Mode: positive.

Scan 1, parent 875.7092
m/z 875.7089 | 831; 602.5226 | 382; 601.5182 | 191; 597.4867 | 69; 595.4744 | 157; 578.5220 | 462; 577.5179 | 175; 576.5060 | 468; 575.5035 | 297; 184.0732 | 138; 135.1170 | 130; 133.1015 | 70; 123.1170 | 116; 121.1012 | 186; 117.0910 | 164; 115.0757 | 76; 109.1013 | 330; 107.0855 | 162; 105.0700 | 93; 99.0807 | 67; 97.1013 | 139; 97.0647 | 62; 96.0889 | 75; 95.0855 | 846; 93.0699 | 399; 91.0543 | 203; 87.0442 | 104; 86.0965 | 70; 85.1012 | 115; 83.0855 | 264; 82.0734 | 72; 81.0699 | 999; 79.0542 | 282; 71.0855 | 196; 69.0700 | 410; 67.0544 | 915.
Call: Ion formula probably C55H96NaO6+. RT = 4.8 min.
Peak formulas, by exact mass: m/z 67.0544 C5H7+; m/z 69.0700 C5H9+; m/z 71.0855 C5H11+; m/z 79.0542 C6H7+; m/z 81.0699 C6H9+; m/z 83.0855 C6H11+; m/z 85.1012 C6H13+; m/z 87.0442 C4H7O2+; m/z 91.0543 C7H7+; m/z 93.0699 C7H9+; m/z 95.0855 C7H11+; m/z 97.0647 C6H9O+; m/z 97.1013 C7H13+; m/z 99.0807 C6H11O+; m/z 105.0700 C8H9+; m/z 107.0855 C8H11+; m/z 109.1013 C8H13+; m/z 115.0757 C6H11O2+; m/z 117.0910 C6H13O2+; m/z 121.1012 C9H13+; m/z 123.1170 C9H15+; m/z 133.1015 C10H13+; m/z 135.1170 C10H15+; m/z 184.0732 C9H12O4+•; m/z 575.5035 C37H67O4+; m/z 595.4744 C39H63O4+; m/z 875.7089 precursor

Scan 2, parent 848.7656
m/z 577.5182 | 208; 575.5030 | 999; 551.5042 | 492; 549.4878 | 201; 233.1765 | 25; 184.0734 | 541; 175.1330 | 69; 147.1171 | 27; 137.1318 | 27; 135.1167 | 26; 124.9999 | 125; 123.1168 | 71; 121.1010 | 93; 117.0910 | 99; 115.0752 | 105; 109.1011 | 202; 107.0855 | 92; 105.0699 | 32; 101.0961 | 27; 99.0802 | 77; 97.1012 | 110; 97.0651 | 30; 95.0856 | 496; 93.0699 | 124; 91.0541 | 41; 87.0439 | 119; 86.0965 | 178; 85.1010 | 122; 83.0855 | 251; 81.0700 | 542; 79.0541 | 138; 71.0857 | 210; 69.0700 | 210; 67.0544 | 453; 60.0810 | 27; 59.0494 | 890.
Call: Low-mass fragments fit 123.1168 C9H15+, 121.1010 C9H13+, 117.0910 C6H13O2+, 115.0752 C6H11O2+, 109.1011 C8H13+, 107.0855 C8H11+, 99.0802 C6H11O+, 97.1012 C7H13+, 95.0856 C7H11+, 93.0699 C7H9+, 87.0439 C4H7O2+, 86.0965 C5H12N+, 85.1010 C6H13+, 83.0855 C6H11+, 81.0700 C6H9+, 79.0541 C6H7+, 71.0857 C5H11+, 69.0700 C5H9+, 67.0544 C5H7+, 59.0494 C3H7O+. Formula: undetermined. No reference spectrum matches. RT = 4.9 min

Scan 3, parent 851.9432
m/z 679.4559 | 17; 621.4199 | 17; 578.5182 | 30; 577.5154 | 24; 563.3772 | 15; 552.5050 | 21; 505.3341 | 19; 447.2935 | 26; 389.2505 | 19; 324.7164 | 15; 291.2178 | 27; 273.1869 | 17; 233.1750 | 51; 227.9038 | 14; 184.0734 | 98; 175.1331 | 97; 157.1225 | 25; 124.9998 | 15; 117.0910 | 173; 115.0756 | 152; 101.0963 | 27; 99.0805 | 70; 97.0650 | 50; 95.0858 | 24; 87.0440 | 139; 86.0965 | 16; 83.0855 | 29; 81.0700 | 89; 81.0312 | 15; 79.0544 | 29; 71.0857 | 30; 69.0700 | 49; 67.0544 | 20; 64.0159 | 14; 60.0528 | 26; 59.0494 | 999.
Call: Low-mass fragments fit 117.0910 C6H13O2+, 115.0756 C6H11O2+, 99.0805 C6H11O+, 87.0440 C4H7O2+, 81.0700 C6H9+, 59.0494 C3H7O+. Formula: undetermined. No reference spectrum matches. RT = 5.0 min

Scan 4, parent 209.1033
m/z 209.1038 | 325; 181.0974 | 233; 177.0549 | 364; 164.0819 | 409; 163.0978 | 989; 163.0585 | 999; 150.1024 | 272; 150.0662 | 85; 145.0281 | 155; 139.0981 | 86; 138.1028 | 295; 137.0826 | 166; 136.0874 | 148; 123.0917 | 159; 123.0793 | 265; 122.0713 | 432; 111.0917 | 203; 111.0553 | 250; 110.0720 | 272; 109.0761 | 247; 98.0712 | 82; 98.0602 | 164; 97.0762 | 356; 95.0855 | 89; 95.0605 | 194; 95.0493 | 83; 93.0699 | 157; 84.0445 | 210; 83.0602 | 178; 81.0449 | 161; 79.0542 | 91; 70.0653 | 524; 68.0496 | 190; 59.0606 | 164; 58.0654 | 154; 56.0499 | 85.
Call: Ion formula C9H13N4O2+; adduct and structure open. Confidence 0.99. RT = 5.5 min.
Possible structures for C9H14N4O3 [M+H-H2O]+ (probability): Carnosine, NCCC(=O)NC(Cc1cnc[nH]1)C(=O)O, p=0.22; none of these, p=0.78
Peak formulas, by exact mass: m/z 56.0499 C3H6N+; m/z 58.0654 C3H8N+; m/z 59.0606 C2H7N2+; m/z 68.0496 C4H6N+; m/z 70.0653 C4H8N+; m/z 79.0542 C6H7+; m/z 81.0449 C4H5N2+; m/z 83.0602 C4H7N2+; m/z 84.0445 C4H6NO+; m/z 93.0699 C7H9+; m/z 95.0493 C6H7O+; m/z 95.0605 C5H7N2+; m/z 95.0855 C7H11+; m/z 97.0762 C5H9N2+; m/z 98.0602 C5H8NO+; m/z 98.0712 C4H8N3+; m/z 109.0761 C6H9N2+; m/z 110.0720 C5H8N3+; m/z 111.0553 C5H7N2O+; m/z 111.0917 C6H11N2+; m/z 122.0713 C6H8N3+; m/z 123.0793 C6H9N3+•; m/z 123.0917 C7H11N2+; m/z 136.0874 C7H10N3+; m/z 137.0826 C6H9N4+; m/z 138.1028 C7H12N3+; m/z 139.0981 C6H11N4+; m/z 150.0662 C7H8N3O+; m/z 150.1024 C8H12N3+; m/z 163.0978 C8H11N4+; m/z 164.0819 C8H10N3O+; m/z 209.1038 precursor

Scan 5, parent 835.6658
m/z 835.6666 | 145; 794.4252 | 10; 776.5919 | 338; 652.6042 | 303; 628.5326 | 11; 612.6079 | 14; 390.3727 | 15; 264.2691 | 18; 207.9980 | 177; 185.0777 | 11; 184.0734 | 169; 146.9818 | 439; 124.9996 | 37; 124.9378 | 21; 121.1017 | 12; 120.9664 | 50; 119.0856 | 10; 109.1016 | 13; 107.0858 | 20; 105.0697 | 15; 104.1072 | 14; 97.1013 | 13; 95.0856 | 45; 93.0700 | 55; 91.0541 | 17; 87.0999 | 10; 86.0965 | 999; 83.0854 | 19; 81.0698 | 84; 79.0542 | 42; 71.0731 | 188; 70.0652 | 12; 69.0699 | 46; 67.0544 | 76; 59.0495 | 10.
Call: Ion C47H93N2NaO6P+, likely [M+Na]+ of C47H93N2O6P; structure open. Confidence 0.90. RT = 5.6 min.
Peak formulas, by exact mass: m/z 67.0544 C5H7+; m/z 69.0699 C5H9+; m/z 79.0542 C6H7+; m/z 81.0698 C6H9+; m/z 86.0965 C5H12N+; m/z 93.0700 C7H9+; m/z 95.0856 C7H11+; m/z 146.9818 C2H5NaO4P+; m/z 207.9980 C3H8NNaO6P+; m/z 652.6042 C44H78NO2+; m/z 776.5919 C44H84NNaO6P+; m/z 835.6666 precursor

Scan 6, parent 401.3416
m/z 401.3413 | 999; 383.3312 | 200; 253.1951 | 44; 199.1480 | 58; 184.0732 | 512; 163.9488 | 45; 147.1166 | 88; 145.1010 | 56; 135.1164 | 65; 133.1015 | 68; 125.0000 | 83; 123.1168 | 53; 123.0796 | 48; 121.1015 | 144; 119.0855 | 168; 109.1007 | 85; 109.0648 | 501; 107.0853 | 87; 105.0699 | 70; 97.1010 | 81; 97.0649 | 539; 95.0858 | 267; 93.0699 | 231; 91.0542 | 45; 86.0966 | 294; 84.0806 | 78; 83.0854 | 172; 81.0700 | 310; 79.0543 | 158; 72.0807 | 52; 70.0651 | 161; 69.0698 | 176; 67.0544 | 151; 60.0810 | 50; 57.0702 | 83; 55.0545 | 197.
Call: Precursor loses H2O to 383.3312. Low-mass fragments fit 147.1166 C11H15+, 145.1010 C11H13+, 135.1164 C10H15+, 133.1015 C10H13+, 123.1168 C9H15+, 121.1015 C9H13+, 119.0855 C9H11+, 109.1007 C8H13+, 109.0648 C7H9O+, 107.0853 C8H11+, 105.0699 C8H9+, 97.1010 C7H13+, 97.0649 C6H9O+, 95.0858 C7H11+, 93.0699 C7H9+, 91.0542 C7H7+, 86.0966 C5H12N+, 84.0806 C5H10N+, 83.0854 C6H11+, 81.0700 C6H9+, 79.0543 C6H7+, 72.0807 C4H10N+, 70.0651 C4H8N+, 69.0698 C5H9+, 67.0544 C5H7+, 60.0810 C3H10N+, 57.0702 C4H9+, 55.0545 C4H7+. Commonly read as 70.0651 (proline immonium), though other structures fit. Formula: undetermined. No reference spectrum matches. RT = 5.8 min

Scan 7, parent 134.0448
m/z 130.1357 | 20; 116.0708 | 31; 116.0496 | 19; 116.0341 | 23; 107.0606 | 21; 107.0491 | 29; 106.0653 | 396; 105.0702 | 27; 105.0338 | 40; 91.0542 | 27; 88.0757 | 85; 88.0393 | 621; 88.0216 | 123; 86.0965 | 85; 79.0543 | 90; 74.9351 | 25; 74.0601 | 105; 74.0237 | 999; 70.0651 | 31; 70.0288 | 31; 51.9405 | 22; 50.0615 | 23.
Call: Tentatively Aspartic acid, NC(CC(=O)O)C(=O)O (C4H7NO4, [M+H]+). This spectrum alone may not be enough to confirm it. Confidence 0.68. RT = 5.8 min.
Possible structures for C4H7NO4 [M+H]+ (probability): Aspartic acid, NC(CC(=O)O)C(=O)O, p=0.68; none of these, p=0.32
Peak formulas, by exact mass: m/z 74.0237 C2H4NO2+; m/z 88.0393 C3H6NO2+

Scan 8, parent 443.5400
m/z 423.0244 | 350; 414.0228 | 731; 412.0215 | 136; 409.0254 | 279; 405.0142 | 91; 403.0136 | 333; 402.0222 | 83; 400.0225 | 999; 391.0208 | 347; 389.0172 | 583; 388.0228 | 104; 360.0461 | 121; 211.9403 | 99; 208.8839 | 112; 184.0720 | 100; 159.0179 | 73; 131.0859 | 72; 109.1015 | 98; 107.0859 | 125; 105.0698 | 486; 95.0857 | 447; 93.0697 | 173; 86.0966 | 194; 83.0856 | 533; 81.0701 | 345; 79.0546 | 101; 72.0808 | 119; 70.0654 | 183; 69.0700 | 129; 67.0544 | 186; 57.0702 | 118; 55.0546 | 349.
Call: Low-mass fragments fit 131.0859 C10H11+, 109.1015 C8H13+, 107.0859 C8H11+, 105.0698 C8H9+, 95.0857 C7H11+, 93.0697 C7H9+, 86.0966 C5H12N+, 83.0856 C6H11+, 81.0701 C6H9+, 79.0546 C6H7+, 72.0808 C4H10N+, 70.0654 C4H8N+, 69.0700 C5H9+, 67.0544 C5H7+, 57.0702 C4H9+, 55.0546 C4H7+. Commonly read as 70.0654 (proline immonium), though other structures fit. Formula: undetermined. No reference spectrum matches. RT = 5.9 min

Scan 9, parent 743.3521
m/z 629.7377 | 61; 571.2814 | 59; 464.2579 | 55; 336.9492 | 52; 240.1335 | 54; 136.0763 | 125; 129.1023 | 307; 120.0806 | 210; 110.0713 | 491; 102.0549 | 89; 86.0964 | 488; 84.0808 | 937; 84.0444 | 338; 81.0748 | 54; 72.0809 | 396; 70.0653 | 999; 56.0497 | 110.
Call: Low-mass fragments fit 129.1023 C6H13N2O+, 120.0806 C8H10N+, 110.0713 C5H8N3+, 102.0549 C4H8NO2+, 86.0964 C5H12N+, 84.0808 C5H10N+, 84.0444 C4H6NO+, 72.0809 C4H10N+, 70.0653 C4H8N+, 56.0497 C3H6N+. Commonly read as 120.0806 (phenylalanine immonium), 110.0713 (histidine immonium), 86.0964 (leucine or isoleucine immonium), though other structures fit. Tentative formulas, best first: C36H52N6O9P+ (94% of fragment height). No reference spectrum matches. RT = 6.1 min

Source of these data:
Organism or sample type: Mus musculus
Acquired on: Q Exactive
Preparation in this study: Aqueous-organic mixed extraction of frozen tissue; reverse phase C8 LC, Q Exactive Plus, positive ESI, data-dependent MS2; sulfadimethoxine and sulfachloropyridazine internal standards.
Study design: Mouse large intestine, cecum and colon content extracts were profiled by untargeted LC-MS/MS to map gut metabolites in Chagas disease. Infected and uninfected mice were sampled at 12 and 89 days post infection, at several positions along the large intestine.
This injection: time: 89 days post infection; material: colon contents; method: reverse phase C8, positive ESI, Q Exactive Plus, ddMS2; treatment: Trypanosoma cruzi infection
Data set: Mice GIMap Large-Intestine Positive
